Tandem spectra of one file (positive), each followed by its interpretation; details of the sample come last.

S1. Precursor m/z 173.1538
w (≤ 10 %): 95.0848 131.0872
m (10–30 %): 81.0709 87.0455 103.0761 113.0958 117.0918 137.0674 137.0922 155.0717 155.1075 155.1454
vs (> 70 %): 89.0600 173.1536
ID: C10H21O2+; most likely C10H20O2 as [M+H]+. No structure assigned. It comes off at 5.8 min.

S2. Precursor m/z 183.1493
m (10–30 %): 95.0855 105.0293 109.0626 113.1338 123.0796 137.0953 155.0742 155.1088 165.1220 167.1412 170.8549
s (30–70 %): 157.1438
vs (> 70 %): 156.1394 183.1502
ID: Tentative composition C10H19N2O+. It comes off at 5.8 min.

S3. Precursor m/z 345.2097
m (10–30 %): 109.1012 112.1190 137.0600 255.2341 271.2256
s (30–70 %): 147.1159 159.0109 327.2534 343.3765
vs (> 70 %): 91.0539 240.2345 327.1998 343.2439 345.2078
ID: Tentative composition C18H33O4S+. Another ion of the same compound would help confirm this. Much of the strong signal is not assigned to this ion. It comes off at 5.8 min.

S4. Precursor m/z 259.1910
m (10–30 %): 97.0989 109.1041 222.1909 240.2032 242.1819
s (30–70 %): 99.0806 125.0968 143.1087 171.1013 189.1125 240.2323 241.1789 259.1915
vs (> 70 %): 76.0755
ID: C14H27O4+; most likely C14H26O4 as [M+H]+. No structure assigned. It comes off at 5.8 min.

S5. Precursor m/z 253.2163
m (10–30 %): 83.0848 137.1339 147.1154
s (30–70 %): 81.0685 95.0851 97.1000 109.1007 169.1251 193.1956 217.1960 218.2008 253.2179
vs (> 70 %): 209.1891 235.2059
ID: Composition C16H29O2+; not identified further. A better scan would help confirm this. It comes off at 5.8 min.

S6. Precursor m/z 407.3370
w (≤ 10 %): 85.1011 [C6H13+] 90.0637 111.1193 117.0911 [C6H13O2+]
m (10–30 %): 151.0956 [C6H15O4+] 177.1124 199.1690 [C12H23O2+] 213.2227 [C14H29O+] 257.2489 [C16H33O2+] 301.2730 [C18H37O3+]
s (30–70 %): 89.0596 133.0860 239.1503 [C10H23O6+]
vs (> 70 %): 407.3355 [precursor]
ID: Tentatively Laureth-5, CCCCCCCCCCCCOCCOCCOCCOCCOCCO or a related isomer (C22H46O6, [M+H]+). Likely class: Organooxygen compounds. It comes off at 5.9 min.
Possible structures for C22H46O6 [M+H]+ (probability): 61% Laureth-5, CCCCCCCCCCCCOCCOCCOCCOCCOCCO | 4% CCCCCCCCCC(C)COCCOCCOCCOCCOCCO | 3% CCCCCCCC(C)CCCOCCOCCOCCOCCOCCO | 3% CCCCCCCCC(C)CCOCCOCCOCCOCCOCCO | 3% CCCCCCC(C)CCCCOCCOCCOCCOCCOCCO | 26% other

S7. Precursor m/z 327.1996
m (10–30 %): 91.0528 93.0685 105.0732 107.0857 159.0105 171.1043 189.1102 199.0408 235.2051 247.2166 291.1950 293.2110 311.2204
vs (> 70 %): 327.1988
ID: Tentative composition C18H31O3S+. A better scan would help confirm this. It comes off at 5.7 min.

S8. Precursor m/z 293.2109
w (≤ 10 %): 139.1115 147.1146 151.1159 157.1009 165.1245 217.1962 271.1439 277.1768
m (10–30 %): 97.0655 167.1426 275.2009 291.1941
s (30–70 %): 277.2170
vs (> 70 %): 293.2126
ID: Composition C18H29O3+; not identified further. It comes off at 5.8 min.

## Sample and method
Listed for the study as a whole: Homo sapiens, environmental samples
Instrument: maXis
Preparation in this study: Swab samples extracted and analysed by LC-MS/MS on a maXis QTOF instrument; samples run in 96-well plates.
Material: house wall surface
Dataset: Amazon skin and environmental samples
